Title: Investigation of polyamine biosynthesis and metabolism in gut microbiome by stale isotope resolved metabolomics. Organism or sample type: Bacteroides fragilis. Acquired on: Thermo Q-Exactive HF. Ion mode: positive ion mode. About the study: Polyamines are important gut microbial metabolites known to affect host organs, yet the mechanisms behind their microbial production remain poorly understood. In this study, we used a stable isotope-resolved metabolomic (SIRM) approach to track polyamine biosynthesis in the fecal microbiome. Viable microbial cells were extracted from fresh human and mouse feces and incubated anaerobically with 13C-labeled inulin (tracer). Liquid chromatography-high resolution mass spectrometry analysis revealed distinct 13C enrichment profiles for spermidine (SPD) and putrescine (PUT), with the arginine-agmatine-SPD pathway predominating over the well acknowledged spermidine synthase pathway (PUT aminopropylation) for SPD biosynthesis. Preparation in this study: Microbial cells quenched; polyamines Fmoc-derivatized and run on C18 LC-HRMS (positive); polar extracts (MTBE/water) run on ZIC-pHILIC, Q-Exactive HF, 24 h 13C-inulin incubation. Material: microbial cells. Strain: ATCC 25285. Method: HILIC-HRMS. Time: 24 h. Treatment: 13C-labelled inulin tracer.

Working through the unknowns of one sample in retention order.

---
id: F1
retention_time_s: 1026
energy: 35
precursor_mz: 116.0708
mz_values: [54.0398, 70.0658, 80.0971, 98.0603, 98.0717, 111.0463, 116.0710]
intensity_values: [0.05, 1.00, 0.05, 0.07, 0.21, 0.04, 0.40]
[M+H]+ of C5H9NO2; probably Proline, O=C(O)C1CCCN1 or a near isomer. Estimated probability 0.79.
Annotated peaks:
116.0710 C5H10NO2+ (precursor)
98.0603 C5H8NO+ (loss of H2O)
70.0658 C4H8N+ (loss of CH2O2)
Candidates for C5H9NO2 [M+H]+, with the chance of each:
Proline, O=C(O)C1CCCN1 (0.47)
something else (0.53)

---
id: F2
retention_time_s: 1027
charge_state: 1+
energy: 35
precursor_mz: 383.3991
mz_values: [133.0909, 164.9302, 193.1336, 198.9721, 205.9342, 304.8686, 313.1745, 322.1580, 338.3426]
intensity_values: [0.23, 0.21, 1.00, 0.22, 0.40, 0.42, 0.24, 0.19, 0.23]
Best ion formula, uncertain: C24H51N2O+. Some main peaks are unassigned, so the spectrum may be mixed.

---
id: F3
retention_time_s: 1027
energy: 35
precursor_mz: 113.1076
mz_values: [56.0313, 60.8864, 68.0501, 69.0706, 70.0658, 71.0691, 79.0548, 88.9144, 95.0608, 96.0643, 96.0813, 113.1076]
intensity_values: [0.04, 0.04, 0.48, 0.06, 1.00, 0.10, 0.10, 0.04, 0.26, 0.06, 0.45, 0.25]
Best ion formula, uncertain: C6H13N2+. Estimated probability 0.72.
Annotated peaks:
113.1076 C6H13N2+ (precursor)
96.0813 C6H10N+ (loss of NH3)
70.0658 C4H8N+ (loss of C2H5N)
69.0706 C5H9+ (loss of CH4N2)
68.0501 C4H6N+ (loss of C2H7N)

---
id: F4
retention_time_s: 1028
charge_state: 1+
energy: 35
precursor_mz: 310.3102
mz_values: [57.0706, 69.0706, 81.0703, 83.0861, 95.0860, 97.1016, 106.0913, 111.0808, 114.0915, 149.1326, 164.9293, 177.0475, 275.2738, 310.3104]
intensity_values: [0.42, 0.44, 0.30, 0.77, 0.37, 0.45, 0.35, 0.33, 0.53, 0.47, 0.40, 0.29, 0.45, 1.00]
Ion formula C20H40NO+; adduct and structure open. Estimated probability 0.98.
Annotated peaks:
310.3104 C20H40NO+ (precursor)
275.2738 C20H35+ (loss of H2O + NH3)
149.1326 C11H17+ (loss of C9H23NO)
114.0915 C6H12NO+ (loss of C14H28)
111.0808 C7H11O+ (loss of C13H29N)
97.1016 C7H13+
95.0860 C7H11+
83.0861 C6H11+
81.0703 C6H9+
69.0706 C5H9+
57.0706 C4H9+

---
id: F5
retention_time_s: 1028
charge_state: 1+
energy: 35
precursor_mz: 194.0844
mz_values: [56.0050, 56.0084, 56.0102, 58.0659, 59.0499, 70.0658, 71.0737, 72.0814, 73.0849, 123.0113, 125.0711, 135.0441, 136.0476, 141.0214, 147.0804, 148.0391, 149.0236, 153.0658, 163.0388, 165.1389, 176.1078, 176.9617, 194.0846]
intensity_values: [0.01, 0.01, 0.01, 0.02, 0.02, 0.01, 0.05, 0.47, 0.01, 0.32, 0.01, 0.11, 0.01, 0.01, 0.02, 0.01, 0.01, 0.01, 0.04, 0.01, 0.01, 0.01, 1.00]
Best ion formula, uncertain: C7H16NO3S+. Estimated probability 0.77.
Annotated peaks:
194.0846 C7H16NO3S+ (precursor)
123.0113 C3H7O3S+ (loss of C4H9N)
72.0814 C4H10N+ (loss of C3H6O3S)
59.0499 C3H7O+ (loss of C4H9NO2S)
58.0659 C3H8N+ (loss of C4H8O3S)

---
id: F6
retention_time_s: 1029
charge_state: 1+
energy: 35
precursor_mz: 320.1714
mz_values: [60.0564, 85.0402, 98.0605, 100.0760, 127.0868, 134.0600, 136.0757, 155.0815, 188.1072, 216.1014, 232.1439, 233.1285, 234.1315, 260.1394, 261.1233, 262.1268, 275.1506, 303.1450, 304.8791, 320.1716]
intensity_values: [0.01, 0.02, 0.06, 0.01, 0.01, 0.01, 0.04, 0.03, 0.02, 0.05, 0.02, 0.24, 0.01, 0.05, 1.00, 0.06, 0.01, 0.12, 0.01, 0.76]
Tentatively N=C(N)NCCCC1NC(=O)C(Cc2ccc(O)cc2)NC1=O or a related isomer (C15H21N5O3, [M+H]+). Likely class: Carboxylic acids and derivatives. Estimated probability 0.68.
Annotated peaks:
320.1716 C15H22N5O3+ (precursor)
303.1450 C15H19N4O3+ (loss of NH3)
261.1233 C14H17N2O3+ (loss of CH5N3)
260.1394 C14H18N3O2+ (loss of CH4N2O)
233.1285 C13H17N2O2+ (loss of C2H5N3O)
98.0605 C5H8NO+
Candidates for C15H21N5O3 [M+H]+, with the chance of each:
N=C(N)NCCCC1NC(=O)C(Cc2ccc(O)cc2)NC1=O (0.68)
something else (0.32)

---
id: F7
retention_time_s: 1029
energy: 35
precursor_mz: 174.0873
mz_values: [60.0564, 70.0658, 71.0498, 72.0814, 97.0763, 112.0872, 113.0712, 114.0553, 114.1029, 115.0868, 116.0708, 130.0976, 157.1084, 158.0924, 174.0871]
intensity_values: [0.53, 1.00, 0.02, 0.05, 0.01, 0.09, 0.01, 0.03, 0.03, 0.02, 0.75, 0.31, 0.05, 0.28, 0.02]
Best ion formula, uncertain: C6H12N3O3+. Estimated probability 0.51.
Annotated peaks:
174.0871 C6H12N3O3+ (precursor)
130.0976 C5H12N3O+ (loss of CO2)
116.0708 C5H10NO2+ (loss of CH2N2O)
112.0872 C5H10N3+ (loss of CH2O3)
72.0814 C4H10N+ (loss of C2H2N2O3)
70.0658 C4H8N+ (loss of C2H4N2O3)
Candidates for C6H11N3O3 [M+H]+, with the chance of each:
2-oxoarginine, N=C(N)NCCCC(=O)C(=O)O (0.30)
something else (0.70)

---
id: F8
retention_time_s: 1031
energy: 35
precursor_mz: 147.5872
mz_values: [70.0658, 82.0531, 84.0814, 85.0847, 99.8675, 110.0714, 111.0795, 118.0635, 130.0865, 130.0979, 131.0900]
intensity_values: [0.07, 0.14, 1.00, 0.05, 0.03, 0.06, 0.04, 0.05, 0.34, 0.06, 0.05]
No annotation. The spectrum may be mixed.
